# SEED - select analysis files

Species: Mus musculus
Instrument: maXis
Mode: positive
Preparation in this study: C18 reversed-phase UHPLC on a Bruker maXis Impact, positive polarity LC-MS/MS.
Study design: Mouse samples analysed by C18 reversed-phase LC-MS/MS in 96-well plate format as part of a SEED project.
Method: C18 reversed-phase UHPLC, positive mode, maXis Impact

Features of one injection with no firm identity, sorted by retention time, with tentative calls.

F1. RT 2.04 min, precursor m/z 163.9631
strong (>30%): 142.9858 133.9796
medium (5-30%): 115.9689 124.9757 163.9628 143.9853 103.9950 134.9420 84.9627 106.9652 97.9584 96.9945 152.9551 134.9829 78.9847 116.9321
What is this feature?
Reads as inorganic or metal-containing ion.

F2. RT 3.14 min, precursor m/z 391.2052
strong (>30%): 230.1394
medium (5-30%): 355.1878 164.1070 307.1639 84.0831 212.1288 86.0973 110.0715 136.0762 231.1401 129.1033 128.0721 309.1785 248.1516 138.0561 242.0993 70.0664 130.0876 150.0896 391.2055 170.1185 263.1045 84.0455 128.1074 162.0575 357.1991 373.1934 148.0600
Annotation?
Small ions: 170.1185 C9H16NO2+, 138.0561 C7H8NO2+, 136.0762 C8H10NO+, 129.1033 C6H13N2O+, 110.0715 C5H8N3+, 86.0973 C5H12N+, 84.0455 C4H6NO+.

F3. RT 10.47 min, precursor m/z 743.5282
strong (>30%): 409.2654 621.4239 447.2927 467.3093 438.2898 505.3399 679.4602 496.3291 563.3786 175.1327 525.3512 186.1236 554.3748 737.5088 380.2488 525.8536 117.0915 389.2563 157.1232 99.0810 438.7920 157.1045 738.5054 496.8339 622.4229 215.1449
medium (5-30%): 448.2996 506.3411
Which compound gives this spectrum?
Small ions: 157.1232 C9H17O2+, 117.0915 C6H13O2+, 99.0810 C6H11O+.

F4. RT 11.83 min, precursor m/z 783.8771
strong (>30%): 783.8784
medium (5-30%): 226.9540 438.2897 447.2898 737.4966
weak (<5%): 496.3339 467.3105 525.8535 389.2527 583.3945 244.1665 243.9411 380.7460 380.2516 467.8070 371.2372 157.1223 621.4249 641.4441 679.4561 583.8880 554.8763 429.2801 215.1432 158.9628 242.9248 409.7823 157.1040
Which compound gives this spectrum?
Not annotated.

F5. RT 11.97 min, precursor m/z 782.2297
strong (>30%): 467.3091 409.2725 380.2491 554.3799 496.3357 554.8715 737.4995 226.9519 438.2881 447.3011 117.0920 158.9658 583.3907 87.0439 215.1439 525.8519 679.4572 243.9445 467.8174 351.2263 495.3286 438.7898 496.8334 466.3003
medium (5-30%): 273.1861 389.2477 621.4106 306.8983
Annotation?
Small ions: 117.0920 C6H13O2+, 87.0439 C4H7O2+.
